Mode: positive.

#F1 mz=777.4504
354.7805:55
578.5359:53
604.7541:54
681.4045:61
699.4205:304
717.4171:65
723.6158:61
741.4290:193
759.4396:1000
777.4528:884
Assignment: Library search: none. Formula: undetermined. Neutral losses: H2O to 759.4396, 2 H2O to 741.4290. Eluted at 6.7 min.

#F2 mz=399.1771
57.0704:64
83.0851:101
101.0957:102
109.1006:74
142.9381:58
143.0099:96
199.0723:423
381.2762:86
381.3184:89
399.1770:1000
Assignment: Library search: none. Formula: undetermined. Small ions: 109.1006 C8H13+, 101.0957 C6H13O+, 83.0851 C6H11+. Eluted at 10.0 min.

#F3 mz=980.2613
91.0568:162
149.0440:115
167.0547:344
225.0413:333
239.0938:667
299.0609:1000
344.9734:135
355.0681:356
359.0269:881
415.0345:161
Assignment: Likely siloxane background ion. Eluted at 12.8 min.

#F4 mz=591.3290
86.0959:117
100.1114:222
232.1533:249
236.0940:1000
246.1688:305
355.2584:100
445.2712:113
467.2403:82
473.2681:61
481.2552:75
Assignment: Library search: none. Formula: undetermined. Neutral losses: C6H10O4 to 445.2712. Small ions: 100.1114 C6H14N+, 86.0959 C5H12N+. Eluted at 9.2 min.

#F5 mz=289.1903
91.0537:78 = C7H7+
154.1221:1000 = C9H16NO+
176.1062:60 = C11H14NO+
261.1953:852 = C16H25N2O+
289.1876:268 = C17H25N2O2+ precursor
Assignment: Ion C17H25N2O2+, likely [M+H]+ of C17H24N2O2; structure open. Eluted at 6.1 min.

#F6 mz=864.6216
75.0441:127 = C3H7O2+
97.0638:270 = C6H9O+
99.0798:288 = C6H11O+
113.0592:312 = C6H9O2+
115.0746:999 = C6H11O2+
117.0904:1000 = C6H13O2+
133.0852:961 = C6H13O3+
173.1161:758 = C9H17O3+
175.1321:304 = C9H19O3+
191.1274:335 = C9H19O4+
Assignment: Ion C42H90NO16+, likely [M+NH4]+ of C42H86O16; structure open. Eluted at 8.8 min.

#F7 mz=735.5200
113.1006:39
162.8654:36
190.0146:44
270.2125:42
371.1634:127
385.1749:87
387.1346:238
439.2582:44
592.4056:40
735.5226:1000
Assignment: Best ion formula, uncertain: C37H76NaO12+. Another ion of the same compound would help confirm this. Eluted at 10.5 min.

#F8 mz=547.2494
121.0277:491 = C7H5O2+
133.0849:95 = C6H13O3+
183.1018:61
285.1699:45
307.1500:100 = C15H24NaO5+
321.1343:66
343.1141:204 = C17H20NaO6+
409.2179:175 = C20H34NaO7+
445.1813:1000 = C22H30NaO8+
547.2499:250 = C27H40NaO10+ precursor
Assignment: Best ion formula, uncertain: C27H40NaO10+. Eluted at 9.4 min.

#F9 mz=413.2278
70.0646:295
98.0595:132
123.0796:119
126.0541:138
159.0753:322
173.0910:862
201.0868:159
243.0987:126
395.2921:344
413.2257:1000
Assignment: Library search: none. Formula: undetermined. Small ions: 173.0910 C7H13N2O3+, 159.0753 C6H11N2O3+, 126.0541 C6H8NO2+, 123.0796 C8H11O+, 98.0595 C5H8NO+, 70.0646 C4H8N+. Commonly read as 70.0646 (proline immonium), though other structures fit. Eluted at 8.3 min.

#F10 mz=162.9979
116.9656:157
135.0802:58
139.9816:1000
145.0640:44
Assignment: Likely inorganic or metal-containing ion. Eluted at 15.0 min.

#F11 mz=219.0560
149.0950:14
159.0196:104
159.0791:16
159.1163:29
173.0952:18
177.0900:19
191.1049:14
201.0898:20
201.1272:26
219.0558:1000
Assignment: Best ion formula, uncertain: C12H12O2P+. Eluted at 7.4 min.

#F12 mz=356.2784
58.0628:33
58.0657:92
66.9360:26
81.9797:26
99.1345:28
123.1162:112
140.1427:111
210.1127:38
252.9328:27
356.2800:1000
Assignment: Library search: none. Formula: undetermined. Small ions: 140.1427 C9H18N+, 123.1162 C9H15+. Eluted at 6.6 min.

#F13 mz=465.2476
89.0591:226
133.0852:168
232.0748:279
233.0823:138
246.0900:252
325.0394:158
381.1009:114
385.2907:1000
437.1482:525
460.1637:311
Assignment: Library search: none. Formula: undetermined. Neutral losses: SO3 to 385.2907. Small ions: 133.0852 C6H13O3+, 89.0591 C4H9O2+. Commonly read as 133.0852 (polyethylene glycol unit), 89.0591 (polyethylene glycol unit), though other structures fit. Eluted at 10.5 min.

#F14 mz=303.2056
91.0538:433 = C7H7+
154.1220:1000 = C9H16NO+
177.0537:234
190.1218:225 = C12H16NO+
243.1851:367 = C16H23N2+
257.1521:160 = C17H21O2+
261.1953:419 = C16H25N2O+
285.1477:205
285.1836:133
303.2028:783 = C18H27N2O2+ precursor
Assignment: Ion C18H27N2O2+, likely [M+H]+ of C18H26N2O2; structure open. Eluted at 6.2 min.
Ranked candidates for C18H26N2O2 [M+H]+: 0.22 CCC1CN(C(C)=O)CCC1CC(=O)NCc1ccccc1; 0.78 not listed

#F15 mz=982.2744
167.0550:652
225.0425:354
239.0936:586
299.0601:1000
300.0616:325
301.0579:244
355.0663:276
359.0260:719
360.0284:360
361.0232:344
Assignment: Likely siloxane background ion. Eluted at 12.2 min.

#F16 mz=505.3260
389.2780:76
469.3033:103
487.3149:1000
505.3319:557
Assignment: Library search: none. Tentative formulas, best first: C28H45N2O6+ (score 0.76, explains 68%). If C28H45N2O6+: fragments: 487.3149 C28H43N2O5+, 469.3033 C28H41N2O4+, 389.2780 C23H37N2O3+. Neutral losses: H2O to 487.3149. Eluted at 6.3 min.

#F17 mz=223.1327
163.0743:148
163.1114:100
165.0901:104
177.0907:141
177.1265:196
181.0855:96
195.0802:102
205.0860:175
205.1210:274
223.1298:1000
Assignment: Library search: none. Formula: undetermined. Neutral losses: H2O to 205.1210, CH2O2 to 177.1265, C2H6O to 177.0907, C2H4O2 to 163.1114. Small ions: 163.1114 C11H15O+. Eluted at 15.0 min.

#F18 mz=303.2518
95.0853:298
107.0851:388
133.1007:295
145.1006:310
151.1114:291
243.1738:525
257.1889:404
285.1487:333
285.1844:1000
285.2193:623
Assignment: The ion is C17H35O4+. Another ion of the same compound would help confirm this. Eluted at 9.1 min.

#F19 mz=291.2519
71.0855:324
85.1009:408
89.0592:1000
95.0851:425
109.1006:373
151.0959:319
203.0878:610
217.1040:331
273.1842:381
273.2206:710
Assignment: Best ion formula, uncertain: C16H35O4+. Eluted at 9.5 min.

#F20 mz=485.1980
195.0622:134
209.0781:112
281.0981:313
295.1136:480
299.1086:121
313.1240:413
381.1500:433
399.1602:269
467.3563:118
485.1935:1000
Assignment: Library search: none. Tentative formulas, best first: C21H34NaO11+ (score 0.29, explains 78%). Eluted at 6.9 min.

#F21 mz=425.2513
97.1007:36
125.0954:36
181.1217:64 = C11H17O2+
209.1159:59 = C12H17O3+
221.1528:37
265.1422:142 = C15H21O4+
283.1527:1000 = C15H23O5+
425.2495:431 = C23H37O7+ precursor
Assignment: Ion C23H37O7+, likely [M+H]+ of C23H36O7; structure open. Eluted at 8.4 min.

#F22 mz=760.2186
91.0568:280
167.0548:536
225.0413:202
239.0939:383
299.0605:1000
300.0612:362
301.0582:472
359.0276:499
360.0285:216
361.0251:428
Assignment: Likely siloxane background ion. Eluted at 11.9 min.

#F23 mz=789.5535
57.0336:282 = C3H5O+
59.0487:656 = C3H7O+
75.0434:684 = C3H7O2+
99.0799:284 = C6H11O+
113.0592:312 = C6H9O2+
115.0747:1000 = C6H11O2+
117.0904:692 = C6H13O2+
133.0854:801 = C6H13O3+
173.1161:649 = C9H17O3+
191.1268:240 = C9H19O4+
Assignment: Best ion formula, uncertain: C39H81O15+. Eluted at 8.5 min.

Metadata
Source given for the study: environmental samples
Instrument: LTQ Orbitrap Elite
Material: sea spray aerosol on filter
Dataset: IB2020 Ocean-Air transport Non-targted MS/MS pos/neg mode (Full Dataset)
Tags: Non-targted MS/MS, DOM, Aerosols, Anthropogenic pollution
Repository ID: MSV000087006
